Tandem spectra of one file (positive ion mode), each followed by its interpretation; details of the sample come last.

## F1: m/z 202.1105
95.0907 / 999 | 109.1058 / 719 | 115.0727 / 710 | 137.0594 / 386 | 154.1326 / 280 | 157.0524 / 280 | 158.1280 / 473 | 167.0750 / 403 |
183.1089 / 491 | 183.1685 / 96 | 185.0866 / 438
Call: Precursor loses H2O + NH3 to 167.0750, C2H7N to 157.0524. tR 1.2 min.

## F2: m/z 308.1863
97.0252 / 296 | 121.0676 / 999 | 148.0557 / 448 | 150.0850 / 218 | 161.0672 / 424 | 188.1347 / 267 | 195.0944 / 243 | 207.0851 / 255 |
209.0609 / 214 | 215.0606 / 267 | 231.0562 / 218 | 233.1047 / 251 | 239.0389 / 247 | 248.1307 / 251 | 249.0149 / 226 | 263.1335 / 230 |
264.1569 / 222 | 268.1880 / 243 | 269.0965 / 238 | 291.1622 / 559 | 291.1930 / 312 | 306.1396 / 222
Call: Candidate ion formulas, none certain: C14H30NO4S+ 0.11. Precursor loses NH3 to 291.1622. tR 2.6 min.

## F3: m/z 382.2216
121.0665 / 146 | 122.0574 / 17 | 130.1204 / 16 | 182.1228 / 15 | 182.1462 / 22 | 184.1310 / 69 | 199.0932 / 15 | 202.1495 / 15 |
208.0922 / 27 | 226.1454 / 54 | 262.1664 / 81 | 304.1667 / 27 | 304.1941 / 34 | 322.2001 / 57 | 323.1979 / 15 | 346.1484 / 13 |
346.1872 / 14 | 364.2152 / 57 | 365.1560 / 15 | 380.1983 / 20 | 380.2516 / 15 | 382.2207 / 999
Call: Precursor loses H2O to 364.2152, C2H4O2 to 322.2001. tR 2.9 min.

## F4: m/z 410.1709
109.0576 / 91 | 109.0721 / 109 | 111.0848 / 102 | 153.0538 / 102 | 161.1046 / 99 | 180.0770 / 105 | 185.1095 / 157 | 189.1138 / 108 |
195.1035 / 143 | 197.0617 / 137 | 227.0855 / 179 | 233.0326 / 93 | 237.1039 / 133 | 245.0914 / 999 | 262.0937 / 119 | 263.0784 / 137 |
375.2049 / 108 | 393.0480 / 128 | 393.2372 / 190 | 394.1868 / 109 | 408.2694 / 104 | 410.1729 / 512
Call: Candidate ion formulas, none certain: C22H24N3O5+ 0.55. If right, neutral C22H23N3O5, [M+H]+. Assuming C22H24N3O5+: main product ions: 245.0914 C13H13N2O3+, 237.1039 C15H13N2O+, 227.0855 C18H11+, 197.0617 C13H9O2+, 195.1035 C11H15O3+, 189.1138 C9H17O4+, 185.1095 C12H13N2+, 180.0770 C8H10N3O2+, 153.0538 C8H9O3+. tR 3.0 min.

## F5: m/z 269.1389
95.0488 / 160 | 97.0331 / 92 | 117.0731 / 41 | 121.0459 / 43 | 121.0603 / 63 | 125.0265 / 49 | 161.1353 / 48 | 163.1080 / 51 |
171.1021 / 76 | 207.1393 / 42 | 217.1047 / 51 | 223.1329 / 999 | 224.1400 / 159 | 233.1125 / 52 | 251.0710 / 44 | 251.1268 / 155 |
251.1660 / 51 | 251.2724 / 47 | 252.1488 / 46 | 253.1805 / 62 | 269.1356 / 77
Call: Ion formula probably C14H21O5+. tR 3.8 min.
Assigned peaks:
  m/z 269.1356 precursor
  m/z 251.1268 C14H19O4+ (H2O lost)
  m/z 223.1329 C13H19O3+ (CH2O2 lost)
  m/z 207.1393 C13H19O2+ (CH2O3 lost)
  m/z 171.1021 C9H15O3+ (C5H6O2 lost)
  m/z 95.0488 C6H7O+

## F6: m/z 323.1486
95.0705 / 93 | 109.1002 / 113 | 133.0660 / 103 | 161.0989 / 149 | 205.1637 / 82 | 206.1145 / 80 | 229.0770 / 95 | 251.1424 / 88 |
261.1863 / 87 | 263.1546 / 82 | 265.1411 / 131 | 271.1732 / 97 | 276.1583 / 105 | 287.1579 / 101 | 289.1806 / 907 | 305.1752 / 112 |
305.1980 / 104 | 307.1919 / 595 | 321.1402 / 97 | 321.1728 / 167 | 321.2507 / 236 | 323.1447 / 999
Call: Ion formula probably C15H24NaO6+. This spectrum alone may not be enough to confirm it. Much of the strong signal is not assigned to this ion. tR 3.9 min.

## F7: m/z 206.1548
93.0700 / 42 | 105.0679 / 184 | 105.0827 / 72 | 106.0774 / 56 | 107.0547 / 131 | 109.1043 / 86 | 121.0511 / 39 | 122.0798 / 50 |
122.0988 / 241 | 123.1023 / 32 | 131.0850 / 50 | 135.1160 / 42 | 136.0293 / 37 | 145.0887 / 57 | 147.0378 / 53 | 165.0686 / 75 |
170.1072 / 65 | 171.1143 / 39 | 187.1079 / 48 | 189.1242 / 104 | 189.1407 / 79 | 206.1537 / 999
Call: The ion is C13H20NO+. This scan alone may not settle the call. tR 4.3 min.

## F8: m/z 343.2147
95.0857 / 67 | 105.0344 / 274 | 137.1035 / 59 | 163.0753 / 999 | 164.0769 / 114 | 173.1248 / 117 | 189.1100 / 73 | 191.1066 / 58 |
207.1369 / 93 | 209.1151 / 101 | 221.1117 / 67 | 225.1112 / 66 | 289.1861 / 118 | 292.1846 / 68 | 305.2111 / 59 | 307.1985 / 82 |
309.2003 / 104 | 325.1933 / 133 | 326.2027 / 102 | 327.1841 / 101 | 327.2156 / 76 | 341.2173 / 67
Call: Ion formula probably C18H31O6+. This scan alone may not settle the call. tR 4.5 min.
Assigned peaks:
  m/z 327.1841 C17H27O6+ (CH4 lost)
  m/z 225.1112 C12H17O4+
  m/z 209.1151 C12H17O3+
  m/z 207.1369 C13H19O2+
  m/z 163.0753 C10H11O2+
  m/z 105.0344 C7H5O+
  m/z 95.0857 C7H11+

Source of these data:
Source: Homo sapiens
MS platform: maXis
Preparation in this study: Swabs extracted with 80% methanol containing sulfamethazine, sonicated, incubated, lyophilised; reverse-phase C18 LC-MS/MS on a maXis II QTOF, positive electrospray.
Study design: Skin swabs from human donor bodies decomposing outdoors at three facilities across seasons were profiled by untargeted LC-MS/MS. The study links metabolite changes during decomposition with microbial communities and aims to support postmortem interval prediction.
This injection: method: reverse phase C18, positive ESI, maXis II; treatment: decomposition of donor body outdoors; clinical group: deceased; extract: 80% methanol; material: skin swab
Data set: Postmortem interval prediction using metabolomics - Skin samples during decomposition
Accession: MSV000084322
